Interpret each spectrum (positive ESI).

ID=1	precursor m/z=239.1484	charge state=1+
<p m="45.0337" h="100"/> [C2H5O+]
<p m="89.0594" h="12"/> [C4H9O2+]
<p m="94.0650" h="10"/>
<p m="96.0433" h="12"/>
<p m="123.0785" h="5"/>
<p m="133.0840" h="9"/>
<p m="163.1131" h="5"/>
<p m="171.0809" h="4"/>
<p m="193.0838" h="4"/>
Annotation: Likely formula C10H22O6 ([M+H]+, ion C10H23O6+). A better scan would help confirm this. (p = 0.92). Elutes at 29.8 min.
Chance of each structure for C10H22O6 [M+H]+: pentaethylene glycol, OCCOCCOCCOCCOCCO 46%; none of these 54%

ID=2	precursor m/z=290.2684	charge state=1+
<p m="41.0383" h="2"/> [C3H5+]
<p m="43.0566" h="6"/>
<p m="55.0550" h="8"/> [C4H7+]
<p m="56.0495" h="9"/> [C3H6N+]
<p m="57.0693" h="9"/> [C4H9+]
<p m="58.0641" h="8"/> [C3H8N+]
<p m="74.0604" h="13"/> [C3H8NO+]
<p m="86.0601" h="5"/> [C4H8NO+]
<p m="88.0753" h="9"/> [C4H10NO+]
<p m="100.1120" h="8"/> [C6H14N+]
<p m="102.0555" h="2"/> [C4H8NO2+]
<p m="118.0848" h="5"/>
<p m="122.0802" h="7"/> [C4H12NO3+]
<p m="242.2462" h="44"/> [C15H32NO+ (loss of CH4O2)]
<p m="243.2485" h="3"/>
<p m="272.2560" h="3"/> [C16H34NO2+ (loss of H2O)]
<p m="290.2679" h="100"/> [C16H36NO3+ precursor]
Annotation: [M+H]+ of C16H35NO3; a weak lead is N,N-bis(2-hydroxyethyl)dodecan-1-amine oxide, CCCCCCCCCCCC[N+]([O-])(CCO)CCO or something close to it. (p = 0.51). Elutes at 29.7 min.
Chance of each structure for C16H35NO3 [M+H]+: N,N-bis(2-hydroxyethyl)dodecan-1-amine oxide, CCCCCCCCCCCC[N+]([O-])(CCO)CCO 30%; none of these 70%

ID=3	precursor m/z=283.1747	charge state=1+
<p m="43.0185" h="12"/> [C2H3O+]
<p m="45.0339" h="100"/> [C2H5O+]
<p m="87.0456" h="4"/>
<p m="89.0590" h="47"/> [C4H9O2+]
<p m="133.0876" h="5"/>
<p m="149.1308" h="7"/>
<p m="265.1762" h="5"/>
Annotation: [M+H]+ of C12H26O7; best candidate, uncertain: Hexaethylene glycol, OCCOCCOCCOCCOCCOCCO. Likely class: Organooxygen compounds. (p = 0.67). Elutes at 30.0 min.
Chance of each structure for C12H26O7 [M+H]+: Hexaethylene glycol, OCCOCCOCCOCCOCCOCCO 67%; none of these 33%

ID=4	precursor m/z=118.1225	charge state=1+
<p m="44.0502" h="16"/> [C2H6N+ (loss of C4H10O)]
<p m="45.0345" h="5"/> [C2H5O+ (loss of C4H11N)]
<p m="58.0656" h="55"/> [C3H8N+ (loss of C3H8O)]
<p m="59.0734" h="100"/>
<p m="72.0810" h="10"/> [C4H10N+ (loss of C2H6O)]
<p m="74.0966" h="4"/> [C4H12N+ (loss of C2H4O)]
<p m="100.1125" h="5"/> [C6H14N+ (loss of H2O)]
<p m="118.1215" h="5"/> [C6H16NO+ precursor]
Annotation: [M+H]+ of C6H15NO, probably N,N-Diethylethanolamine, CCN(CC)CCO. Likely class: Organonitrogen compounds. (p = 0.80). Elutes at 29.4 min.
Chance of each structure for C6H15NO [M+H]+: N,N-Diethylethanolamine, CCN(CC)CCO 80%; none of these 20%

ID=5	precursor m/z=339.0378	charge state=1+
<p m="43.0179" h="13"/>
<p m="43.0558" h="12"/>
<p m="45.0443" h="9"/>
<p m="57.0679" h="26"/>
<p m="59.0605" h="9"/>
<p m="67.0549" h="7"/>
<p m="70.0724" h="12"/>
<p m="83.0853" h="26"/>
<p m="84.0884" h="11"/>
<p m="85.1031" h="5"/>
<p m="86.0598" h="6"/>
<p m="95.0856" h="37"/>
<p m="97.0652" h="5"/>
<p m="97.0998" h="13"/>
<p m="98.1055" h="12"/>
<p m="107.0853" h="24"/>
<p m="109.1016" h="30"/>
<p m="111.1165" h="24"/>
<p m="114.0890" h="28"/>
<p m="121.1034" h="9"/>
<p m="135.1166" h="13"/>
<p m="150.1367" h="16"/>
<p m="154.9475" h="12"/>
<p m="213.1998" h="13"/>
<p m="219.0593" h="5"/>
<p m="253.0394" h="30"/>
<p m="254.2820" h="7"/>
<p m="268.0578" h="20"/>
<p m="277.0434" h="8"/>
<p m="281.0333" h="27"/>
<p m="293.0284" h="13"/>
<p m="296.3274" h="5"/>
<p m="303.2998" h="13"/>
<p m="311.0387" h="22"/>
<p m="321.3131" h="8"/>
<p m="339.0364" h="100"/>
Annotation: Mass differences fit C3H2O3 to 253.0394. By mass alone: 135.1166 C10H15+, 111.1165 C8H15+, 109.1016 C8H13+, 107.0853 C8H11+, 95.0856 C7H11+, 86.0598 C4H8NO+, 83.0853 C6H11+, 67.0549 C5H7+, 59.0605 C2H7N2+, 43.0179 C2H3O+. Elutes at 29.8 min.

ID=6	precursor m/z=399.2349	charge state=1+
<p m="43.0173" h="3"/> [C2H3O+]
<p m="45.0440" h="10"/>
<p m="57.0694" h="9"/> [C4H9+]
<p m="60.0565" h="12"/>
<p m="60.0784" h="1"/>
<p m="70.0657" h="17"/> [C4H8N+]
<p m="74.0605" h="8"/> [C3H8NO+]
<p m="112.0895" h="13"/>
<p m="113.0672" h="4"/>
<p m="116.0709" h="28"/> [C5H10NO2+]
<p m="130.0928" h="4"/>
<p m="147.0910" h="1"/> [C9H11N2+]
<p m="157.1077" h="4"/> [C6H13N4O+]
<p m="158.0905" h="18"/>
<p m="175.1162" h="10"/>
<p m="175.1917" h="1"/> [C8H23N4+]
<p m="176.1185" h="3"/>
<p m="197.1236" h="1"/> [C5H17N4O4+]
<p m="223.0890" h="5"/>
<p m="267.1117" h="3"/>
<p m="339.2328" h="3"/>
<p m="340.1816" h="5"/>
<p m="351.1617" h="8"/>
<p m="357.2019" h="3"/>
<p m="381.3093" h="3"/>
<p m="382.2032" h="15"/>
<p m="399.2333" h="100"/> [C17H31N6O5+ precursor]
Annotation: Likely formula C17H30N6O5 ([M+H]+, ion C17H31N6O5+). (p = 0.82). Elutes at 29.8 min.

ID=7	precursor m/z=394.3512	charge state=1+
<p m="45.0331" h="50"/> [C2H5O+]
<p m="83.0843" h="44"/> [C6H11+]
<p m="85.0995" h="33"/>
<p m="89.0594" h="76"/>
<p m="95.0863" h="77"/> [C7H11+]
<p m="101.0604" h="32"/> [C5H9O2+]
<p m="107.0720" h="85"/>
<p m="124.0475" h="26"/>
<p m="133.0866" h="56"/>
<p m="177.1046" h="21"/>
<p m="191.1791" h="8"/> [C14H23+]
<p m="195.1224" h="100"/> [C8H19O5+]
<p m="195.1756" h="4"/> [C13H23O+]
<p m="204.1414" h="17"/>
<p m="234.2086" h="46"/>
<p m="260.2039" h="9"/>
<p m="332.2947" h="46"/>
<p m="378.2839" h="51"/>
<p m="378.3256" h="6"/>
<p m="394.3466" h="29"/>
Annotation: Tentative composition C21H48NO5+. A better scan would help confirm this. (p = 0.64). Elutes at 29.8 min.

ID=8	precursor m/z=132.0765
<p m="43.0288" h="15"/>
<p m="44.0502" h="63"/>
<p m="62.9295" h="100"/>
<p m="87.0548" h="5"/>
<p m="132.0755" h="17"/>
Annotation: Composition C4H10N3O2+; not identified further. A better scan would help confirm this. Much of the strong signal is not assigned to this ion. Elutes at 29.2 min.

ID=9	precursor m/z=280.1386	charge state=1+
<p m="44.0502" h="9"/> [C2H6N+]
<p m="69.0335" h="9"/> [C4H5O+]
<p m="72.0799" h="15"/> [C4H10N+]
<p m="81.0346" h="8"/> [C5H5O+]
<p m="84.0798" h="15"/> [C5H10N+]
<p m="85.0294" h="6"/> [C4H5O2+]
<p m="87.0405" h="5"/>
<p m="95.0841" h="12"/> [C7H11+]
<p m="96.0433" h="10"/> [C5H6NO+]
<p m="97.0270" h="9"/>
<p m="102.0883" h="17"/>
<p m="112.0377" h="15"/>
<p m="114.0928" h="13"/>
<p m="118.0863" h="16"/> [C5H12NO2+]
<p m="119.0135" h="11"/>
<p m="125.0220" h="9"/> [C6H5O3+]
<p m="127.0390" h="9"/> [C6H7O3+]
<p m="130.0868" h="25"/> [C6H12NO2+]
<p m="132.0965" h="8"/>
<p m="133.0647" h="5"/> [C9H9O+]
<p m="143.0258" h="5"/>
<p m="143.0565" h="8"/>
<p m="150.0912" h="10"/> [C9H12NO+]
<p m="161.0673" h="10"/>
<p m="162.1086" h="6"/>
<p m="173.0607" h="7"/>
<p m="184.0936" h="7"/>
<p m="196.0942" h="20"/>
<p m="198.1114" h="20"/> [C10H16NO3+ (loss of CH6O4)]
<p m="216.1209" h="100"/>
<p m="234.1332" h="16"/> [C10H20NO5+ (loss of CH2O2)]
<p m="244.1160" h="82"/> [C11H18NO5+ (loss of 2 H2O)]
<p m="262.1266" h="26"/> [C11H20NO6+ (loss of H2O)]
Annotation: Likely formula C11H21NO7 ([M+H]+, ion C11H22NO7+). (p = 0.94). Elutes at 29.6 min.
Chance of each structure for C11H21NO7 [M+H]+: CC(C)C(NCC(=O)C(O)C(O)C(O)CO)C(=O)O 22%; N-(1-Deoxy-1-fructosyl)valine, CC(C)C(NCC1(O)OC(CO)C(O)C1O)C(=O)O 20%; N-(1-deoxy-fructopyranos-1-yl)-valine betaine, CC(C)C(NCC1(O)OCC(O)C(O)C1O)C(=O)O 19%; CC(C)C(NC(C=O)C(O)C(O)C(O)CO)C(=O)O 8%; none of these 31%

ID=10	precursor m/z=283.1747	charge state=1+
<p m="45.0341" h="100"/> [C2H5O+]
<p m="59.0479" h="4"/> [C3H7O+]
<p m="73.0650" h="21"/> [C4H9O+]
<p m="89.0588" h="49"/> [C4H9O2+]
<p m="97.1014" h="8"/> [C7H13+]
<p m="133.0862" h="16"/> [C6H13O3+]
<p m="177.0824" h="7"/>
<p m="255.1537" h="4"/>
Annotation: [M+H]+ of C12H26O7; best candidate, uncertain: Hexaethylene glycol, OCCOCCOCCOCCOCCOCCO. Likely class: Organooxygen compounds. (p = 0.68). Elutes at 29.4 min.
Chance of each structure for C12H26O7 [M+H]+: Hexaethylene glycol, OCCOCCOCCOCCOCCOCCO 68%; none of these 32%

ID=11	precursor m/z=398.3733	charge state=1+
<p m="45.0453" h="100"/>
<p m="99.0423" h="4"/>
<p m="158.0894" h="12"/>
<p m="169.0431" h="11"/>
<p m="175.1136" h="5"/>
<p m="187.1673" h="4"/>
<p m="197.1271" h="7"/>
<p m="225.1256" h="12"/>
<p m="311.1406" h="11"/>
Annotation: Tentative formulas, best first: C23H48N3O2+ (score 0.18, explains 45%). Elutes at 29.6 min.

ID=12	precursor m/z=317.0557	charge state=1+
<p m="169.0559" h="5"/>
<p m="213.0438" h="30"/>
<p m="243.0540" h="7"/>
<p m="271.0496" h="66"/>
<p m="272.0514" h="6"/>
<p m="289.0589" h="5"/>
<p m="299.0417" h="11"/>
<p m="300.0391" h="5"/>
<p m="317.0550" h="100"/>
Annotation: Mass differences fit CH2O2 to 271.0496, C2H2O3 to 243.0540. Elutes at 29.5 min.

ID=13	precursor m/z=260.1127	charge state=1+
<p m="43.0177" h="22"/> [C2H3O+]
<p m="57.0328" h="8"/> [C3H5O+]
<p m="68.0502" h="16"/> [C4H6N+]
<p m="70.0650" h="36"/> [C4H8N+]
<p m="81.0336" h="24"/> [C5H5O+]
<p m="85.0279" h="10"/> [C4H5O2+]
<p m="99.0452" h="4"/> [C5H7O2+]
<p m="100.0754" h="54"/> [C5H10NO+]
<p m="110.0941" h="17"/>
<p m="112.0766" h="16"/> [C6H10NO+]
<p m="116.0716" h="52"/> [C5H10NO2+]
<p m="128.0692" h="100"/>
<p m="150.0920" h="15"/> [C9H12NO+]
<p m="174.0291" h="5"/>
<p m="180.1015" h="15"/> [C10H14NO2+ (loss of CH4O4)]
<p m="196.0977" h="31"/> [C10H14NO3+ (loss of CH2O2 + H2O)]
<p m="196.8339" h="7"/>
<p m="218.0775" h="29"/>
<p m="232.1154" h="27"/>
<p m="233.1256" h="14"/>
<p m="242.0989" h="93"/>
Annotation: Composition C11H18NO6+; not identified further. (p = 1.00). Elutes at 29.7 min.
Chance of each structure for C11H19NO7 [M+H-H2O]+: O=C(CN1CCCC1C(=O)O)C(O)C(O)C(O)CO 34%; N-(1-Deoxy-1-fructosyl)proline, O=C(O)C1CCCN1CC1(O)OC(CO)C(O)C1O 8%; none of these 58%

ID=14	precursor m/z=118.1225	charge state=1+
<p m="44.0506" h="16"/> [C2H6N+ (loss of C4H10O)]
<p m="45.0343" h="8"/> [C2H5O+ (loss of C4H11N)]
<p m="58.0656" h="80"/> [C3H8N+ (loss of C3H8O)]
<p m="59.0732" h="100"/>
<p m="72.0809" h="10"/> [C4H10N+ (loss of C2H6O)]
<p m="74.0969" h="4"/> [C4H12N+ (loss of C2H4O)]
<p m="100.1117" h="13"/> [C6H14N+ (loss of H2O)]
<p m="118.1224" h="6"/> [C6H16NO+ precursor]
Annotation: [M+H]+ of C6H15NO, probably N,N-Diethylethanolamine, CCN(CC)CCO. (p = 0.80). Elutes at 29.9 min.
Chance of each structure for C6H15NO [M+H]+: N,N-Diethylethanolamine, CCN(CC)CCO 80%; none of these 20%

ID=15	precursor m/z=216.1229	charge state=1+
<p m="45.0342" h="26"/> [C2H5O+]
<p m="54.0337" h="8"/> [C3H4N+]
<p m="57.0327" h="24"/> [C3H5O+]
<p m="58.0295" h="22"/> [C2H4NO+]
<p m="67.0429" h="12"/>
<p m="69.0310" h="6"/>
<p m="70.0296" h="11"/> [C3H4NO+]
<p m="70.0647" h="13"/> [C4H8N+]
<p m="72.0812" h="19"/> [C4H10N+]
<p m="74.0981" h="6"/>
<p m="82.0647" h="11"/> [C5H8N+]
<p m="84.0808" h="100"/> [C5H10N+]
<p m="85.0281" h="12"/> [C4H5O2+]
<p m="86.0965" h="18"/> [C5H12N+]
<p m="94.0636" h="4"/>
<p m="96.0450" h="13"/> [C5H6NO+]
<p m="96.0776" h="6"/>
<p m="99.0429" h="6"/> [C5H7O2+]
<p m="108.0774" h="12"/>
<p m="109.0253" h="9"/>
<p m="114.0911" h="5"/> [C6H12NO+]
<p m="115.0384" h="9"/> [C5H7O3+]
<p m="139.9879" h="12"/>
<p m="142.0812" h="8"/>
<p m="216.1241" h="42"/> [C10H18NO4+ precursor]
Annotation: Likely formula C10H17NO4 ([M+H]+, ion C10H18NO4+). (p = 0.83). Elutes at 29.2 min.

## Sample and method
Sample origin: Homo sapiens
MS platform: 6545 Q-TOF LC/MS
Dose: 10 uL injection
Study: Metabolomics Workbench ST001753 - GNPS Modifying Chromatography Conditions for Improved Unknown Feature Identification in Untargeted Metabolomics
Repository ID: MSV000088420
